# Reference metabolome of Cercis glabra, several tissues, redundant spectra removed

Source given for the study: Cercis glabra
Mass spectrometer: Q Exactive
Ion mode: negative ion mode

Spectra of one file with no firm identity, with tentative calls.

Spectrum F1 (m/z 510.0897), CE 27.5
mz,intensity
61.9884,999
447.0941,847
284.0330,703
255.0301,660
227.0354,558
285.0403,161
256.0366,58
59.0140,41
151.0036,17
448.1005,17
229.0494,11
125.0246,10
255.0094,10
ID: Formula candidates: C21H20NO14- 0.86. If C21H20NO14-: assigned ions: 285.0403 C15H9O6-, 227.0354 C13H7O4-, 59.0140 C2H3O2-. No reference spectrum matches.

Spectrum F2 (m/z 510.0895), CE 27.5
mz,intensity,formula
447.0944,999,
300.0280,965,C15H8O7-•
271.0254,644,
301.0358,621,C15H9O7-
255.0303,333,
151.0039,214,
61.9884,198,
243.0302,117,C13H7O5-
178.9992,78,
163.0034,57,
121.0298,36,
107.0141,35,
227.0357,33,
109.0296,19,
229.0518,19,
211.0408,17,
272.0320,17,
92.1008,16,
301.0007,15,
65.0034,14,
245.0457,14,
299.0199,14,
108.0219,13,
254.0227,13,
199.0409,12,
164.0117,11,
215.0357,10,
226.0262,10,
ID: Ion formula probably C21H20NO14-.

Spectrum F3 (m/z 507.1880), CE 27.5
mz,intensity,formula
59.0139,999,C2H3O2-
89.0245,471,C3H5O3-
71.0138,397,C3H3O2-
267.1030,282,C17H15O3-
252.0794,247,C16H12O3-•
101.0245,198,C4H5O3-
285.1137,178,C17H17O4-
119.0352,159,C4H7O4-
113.0246,135,C5H5O3-
179.0565,99,C6H11O6-
85.0296,72,C4H5O2-
119.0501,58,C8H7O-
257.1181,44,C16H17O3-
161.0457,38,
135.0452,34,
251.0717,32,
72.9932,31,
237.0565,29,
95.0139,27,
447.1666,27,
143.0351,26,
83.0142,16,
93.0347,16,
122.0376,16,
131.0507,15,
58.0061,13,
121.0294,13,
131.0349,13,
ID: Ion formula probably C25H31O11-.

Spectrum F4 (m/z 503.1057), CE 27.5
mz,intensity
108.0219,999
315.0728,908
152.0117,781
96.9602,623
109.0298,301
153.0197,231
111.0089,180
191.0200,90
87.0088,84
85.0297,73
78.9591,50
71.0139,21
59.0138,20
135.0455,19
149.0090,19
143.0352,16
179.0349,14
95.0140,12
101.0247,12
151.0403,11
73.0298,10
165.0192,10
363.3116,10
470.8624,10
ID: Formula candidates: C21H27O10S2- 0.74. Top candidate: [M-H]- of C21H28O10S2. If C21H27O10S2-: main product ions: 153.0197 C7H5O4-, 111.0089 C5H3O3-, 109.0298 C6H5O2-, 96.9602 HO4S-, 87.0088 C3H3O3-, 85.0297 C4H5O2-. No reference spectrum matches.

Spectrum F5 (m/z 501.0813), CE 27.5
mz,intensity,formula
151.0039,999,
301.0359,574,C15H9O7-
465.1047,546,C21H21O12- (loss of HCl)
178.9986,483,
152.0118,383,C7H4O4-•
166.0271,352,C8H6O4-•
107.0140,256,
125.0245,225,C6H5O3-
215.0355,204,C12H7O4-
193.0142,177,C9H5O5-
151.0400,159,C8H7O3-
167.0356,143,C8H7O4-
65.0034,126,C4HO-
339.0726,111,C15H15O9-
83.0142,87,C4H3O2-
175.0042,86,
124.0169,81,
319.0459,80,C15H11O8-
283.0253,73,
192.0066,70,
149.0246,64,C8H5O3-
255.0298,63,
313.0934,59,C14H17O8-
187.0397,37,
318.0380,32,
123.0088,29,
257.0448,27,
139.0403,26,
ID: [M+Cl]- of C21H22O12; a weak lead is CC1OC(OC2C(=O)c3c(O)cc(O)cc3OC2c2cc(O)c(O)c(O)c2)C(O)C(O)C1O or something close to it. Likely class: Flavonoids.
Structure candidates for C21H22O12 [M+Cl]-, most likely first: 35% CC1OC(OC2C(=O)c3c(O)cc(O)cc3OC2c2cc(O)c(O)c(O)c2)C(O)C(O)C1O; 5% CC1(O)CC(O)C(O)C(OC2C(=O)c3c(O)cc(O)cc3OC2c2cc(O)c(O)c(O)c2)O1; 60% not listed

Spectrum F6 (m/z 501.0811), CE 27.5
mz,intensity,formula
151.0038,999,
178.9987,474,
301.0356,468,C15H9O7-
465.1042,426,C21H21O12- (loss of HCl)
152.0117,399,C7H4O4-•
166.0273,367,C8H6O4-•
107.0140,261,
125.0244,200,C6H5O3-
215.0353,178,C12H7O4-
151.0400,173,C8H7O3-
193.0143,163,C9H5O5-
65.0034,152,C4HO-
167.0352,136,C8H7O4-
124.0166,85,
83.0139,83,C4H3O2-
339.0726,81,C15H15O9-
149.0246,72,C8H5O3-
192.0069,67,
175.0037,62,
313.0936,61,C14H17O8-
319.0468,59,C15H11O8-
191.0351,54,C10H7O4-
257.0468,45,C14H9O5-
255.0305,44,
318.0385,44,
123.0088,43,
169.0144,43,C7H5O5-
283.0248,42,
ID: [M+Cl]- of C21H22O12; a weak lead is CC1OC(OC2C(=O)c3c(O)cc(O)cc3OC2c2cc(O)c(O)c(O)c2)C(O)C(O)C1O or something close to it.
Structure candidates for C21H22O12 [M+Cl]-, most likely first: 35% CC1OC(OC2C(=O)c3c(O)cc(O)cc3OC2c2cc(O)c(O)c(O)c2)C(O)C(O)C1O; 5% CC1(O)CC(O)C(O)C(OC2C(=O)c3c(O)cc(O)cc3OC2c2cc(O)c(O)c(O)c2)O1; 60% not listed

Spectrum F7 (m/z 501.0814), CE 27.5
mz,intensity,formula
151.0038,999,
465.1046,761,C21H21O12- (loss of HCl)
125.0245,568,C6H5O3-
178.9987,468,
301.0359,444,C15H9O7-
152.0117,413,C7H4O4-•
166.0273,320,C8H6O4-•
107.0139,288,
88.9880,186,C2HO4-
151.0401,168,C8H7O3-
65.0033,163,C4HO-
193.0143,160,C9H5O5-
215.0353,148,C12H7O4-
167.0352,134,C8H7O4-
83.0139,98,C4H3O2-
124.0165,98,
339.0722,84,C15H15O9-
149.0247,81,C8H5O3-
285.0405,77,C15H9O6-
175.0038,70,
313.0937,64,C14H17O8-
319.0464,64,C15H11O8-
57.0346,61,C3H5O-
191.0355,61,C10H7O4-
192.0066,60,
169.0145,58,C7H5O5-
257.0457,56,C14H9O5-
447.0952,55,C21H19O11- (loss of H3ClO)
ID: [M+Cl]- of C21H22O12; a weak lead is CC1OC(OC2C(=O)c3c(O)cc(O)cc3OC2c2cc(O)c(O)c(O)c2)C(O)C(O)C1O or something close to it.
Structure candidates for C21H22O12 [M+Cl]-, most likely first: 35% CC1OC(OC2C(=O)c3c(O)cc(O)cc3OC2c2cc(O)c(O)c(O)c2)C(O)C(O)C1O; 5% CC1(O)CC(O)C(O)C(OC2C(=O)c3c(O)cc(O)cc3OC2c2cc(O)c(O)c(O)c2)O1; 60% not listed

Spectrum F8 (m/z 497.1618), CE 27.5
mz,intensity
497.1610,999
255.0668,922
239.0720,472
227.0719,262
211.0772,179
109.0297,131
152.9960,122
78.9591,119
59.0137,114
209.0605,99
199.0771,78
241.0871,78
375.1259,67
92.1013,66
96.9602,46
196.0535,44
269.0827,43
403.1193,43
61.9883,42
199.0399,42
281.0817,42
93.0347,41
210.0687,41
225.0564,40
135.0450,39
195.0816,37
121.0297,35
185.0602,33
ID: By mass alone: 109.0297 C6H5O2-, 59.0137 C2H3O2-. No confident formula. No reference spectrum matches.

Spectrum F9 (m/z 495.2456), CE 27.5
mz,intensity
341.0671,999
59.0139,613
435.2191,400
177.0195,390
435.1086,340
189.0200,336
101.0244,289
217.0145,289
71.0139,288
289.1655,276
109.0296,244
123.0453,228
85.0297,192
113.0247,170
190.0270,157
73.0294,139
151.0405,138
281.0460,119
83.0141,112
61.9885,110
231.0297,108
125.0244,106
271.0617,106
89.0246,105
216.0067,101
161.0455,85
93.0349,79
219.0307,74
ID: By mass alone: 125.0244 C6H5O3-, 123.0453 C7H7O2-, 113.0247 C5H5O3-, 109.0296 C6H5O2-, 101.0244 C4H5O3-, 93.0349 C6H5O-, 89.0246 C3H5O3-, 85.0297 C4H5O2-, 83.0141 C4H3O2-, 73.0294 C3H5O2-, 71.0139 C3H3O2-, 59.0139 C2H3O2-. No confident formula. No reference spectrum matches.

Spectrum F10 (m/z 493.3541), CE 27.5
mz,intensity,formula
493.3542,999,C29H49O6- (precursor)
164.0480,631,C9H8O3-•
136.0529,311,C8H8O2-•
451.3446,298,C27H47O5- (loss of C2H2O)
137.0611,131,C8H9O2-
59.0140,53,C2H3O2-
123.0453,51,C7H7O2-
165.0924,51,C10H13O2-
149.0610,34,C9H9O2-
164.0851,32,
465.3568,31,C28H49O5- (loss of CO)
135.0450,26,C8H7O2-
218.8782,25,
61.8962,23,
115.8489,23,
ID: Ion formula probably C29H49O6-.

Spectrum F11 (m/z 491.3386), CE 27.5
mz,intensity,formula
165.0558,999,C9H9O3-
193.0509,763,C10H9O4-
491.3379,673,C29H47O6- (precursor)
136.0531,298,C8H8O2-•
137.0609,255,C8H9O2-
122.0374,195,C7H6O2-•
164.0482,160,C9H8O3-•
150.0325,80,
178.0627,24,
123.0451,21,
483.9530,20,
468.2127,16,
88.8824,15,
64.9219,14,
225.2679,14,
ID: Ion formula probably C29H47O6-.

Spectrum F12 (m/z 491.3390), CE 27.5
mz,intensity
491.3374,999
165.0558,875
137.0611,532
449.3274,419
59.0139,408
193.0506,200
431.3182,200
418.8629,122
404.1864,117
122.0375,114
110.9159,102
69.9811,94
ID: Mass differences fit C2H4O2 to 431.3182. By mass alone: 59.0139 C2H3O2-. Formula candidates: C29H47O6- 0.43. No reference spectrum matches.

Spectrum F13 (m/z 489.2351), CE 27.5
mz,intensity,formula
59.0139,999,C2H3O2-
267.1606,605,C15H23O4-
125.0246,187,C6H5O3-
87.0452,165,C4H7O2-
135.1181,118,C10H15-
89.0248,105,C3H5O3-
71.0141,93,C3H3O2-
99.0454,65,C5H7O2-
169.0146,62,C7H5O5-
57.0346,61,C3H5O-
113.0249,60,C5H5O3-
134.0377,37,
101.0246,35,
291.1592,32,
71.0503,31,
73.0295,30,
289.0745,30,
96.9601,29,
61.9883,28,
119.0356,25,
151.0404,24,
109.0298,22,
179.0565,22,
209.1186,21,
97.0662,20,
85.0298,18,
87.0090,18,
187.1495,18,
ID: Likely formula C21H34O9 ([M+CH3COO]-, ion C23H37O11-).

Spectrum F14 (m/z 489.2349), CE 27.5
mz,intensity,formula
59.0139,999,C2H3O2-
267.1606,991,C15H23O4-
201.1136,182,C10H17O4-
71.0141,146,C3H3O2-
89.0246,134,C3H5O3-
96.9602,68,
99.0453,65,C5H7O2-
87.0452,64,C4H7O2-
101.0244,62,C4H5O3-
125.0245,62,C6H5O3-
249.1490,58,C15H21O3-
357.0995,58,
61.9883,56,
113.0249,55,C5H5O3-
85.0297,45,C4H5O2-
429.2112,43,
119.0515,42,
291.1588,36,
151.0399,31,
159.9283,31,
251.9835,31,
95.0146,30,
121.0656,28,
ID: Likely formula C21H34O9 ([M+CH3COO]-, ion C23H37O11-).

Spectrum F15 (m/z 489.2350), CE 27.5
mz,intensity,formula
267.1606,999,C15H23O4-
121.0296,440,C7H5O2-
155.1079,428,C9H15O2-
59.0139,348,C2H3O2-
357.0986,220,
205.1601,216,C14H21O-
95.0502,83,C6H7O-
139.0765,66,C8H11O2-
125.0608,63,C7H9O2-
109.0659,50,C7H9O-
309.1718,50,C17H25O5-
71.0138,47,C3H3O2-
113.0609,47,C6H9O2-
251.0712,45,C16H11O3-
153.0921,43,C9H13O2-
113.0245,41,C5H5O3-
137.0970,39,
119.0501,37,
280.0758,35,
85.0295,33,
223.1708,33,
97.0657,31,
101.0245,31,
111.0452,31,
134.0373,31,
123.0453,30,
291.1603,30,
163.0405,29,
ID: Ion formula probably C23H37O11-.

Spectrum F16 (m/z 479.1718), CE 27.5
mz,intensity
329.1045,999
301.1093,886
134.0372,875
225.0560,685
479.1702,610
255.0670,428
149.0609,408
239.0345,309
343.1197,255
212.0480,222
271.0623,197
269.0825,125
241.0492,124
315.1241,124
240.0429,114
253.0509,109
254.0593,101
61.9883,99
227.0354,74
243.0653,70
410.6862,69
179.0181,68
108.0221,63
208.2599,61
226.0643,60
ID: Formula candidates: C28H23N4O4- 0.11. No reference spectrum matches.

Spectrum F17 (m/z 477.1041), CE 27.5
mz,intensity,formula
477.1046,999,C22H21O12- (precursor)
315.0154,805,
330.0388,782,C16H10O8-•
331.0465,724,C16H11O8-
271.0252,623,
287.0201,489,
243.0300,440,C13H7O5-
316.0231,271,C15H8O8-•
259.0250,261,C13H7O6-
314.0437,250,C16H10O7-•
151.0038,160,
203.0351,155,C11H7O4-
285.0409,136,C15H9O6-
215.0353,135,C12H7O4-
270.0172,126,
231.0298,116,C12H7O5-
242.0215,93,
199.0408,83,C12H7O3-
257.0467,81,C14H9O5-
178.9985,77,
187.0398,59,C11H7O3-
163.0038,56,
299.0203,46,
107.0139,43,
227.0347,38,C13H7O4-
171.0455,37,C11H7O2-
201.0195,36,
214.0269,31,
ID: [M-H]- of C22H22O12; a weak lead is 3'-O-methyltricetin 3-O-rhamnopyranoside, COc1cc(-c2oc3cc(O)cc(O)c3c(=O)c2OC2OC(C)C(O)C(O)C2O)cc(O)c1O or something close to it. Likely class: Flavonoids.

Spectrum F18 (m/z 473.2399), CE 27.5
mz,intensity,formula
59.0138,999,C2H3O2-
251.1655,543,C15H23O3-
61.9884,18,
253.0850,14,
71.0138,13,
101.0242,12,
57.0345,10,
137.0254,10,
207.1760,10,
ID: Ion formula probably C23H37O10-.

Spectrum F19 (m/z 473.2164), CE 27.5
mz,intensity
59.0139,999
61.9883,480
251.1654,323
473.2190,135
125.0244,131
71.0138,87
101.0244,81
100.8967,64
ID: By mass alone: 125.0244 C6H5O3-, 101.0244 C4H5O3-, 71.0138 C3H3O2-, 59.0139 C2H3O2-. No confident formula. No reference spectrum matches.
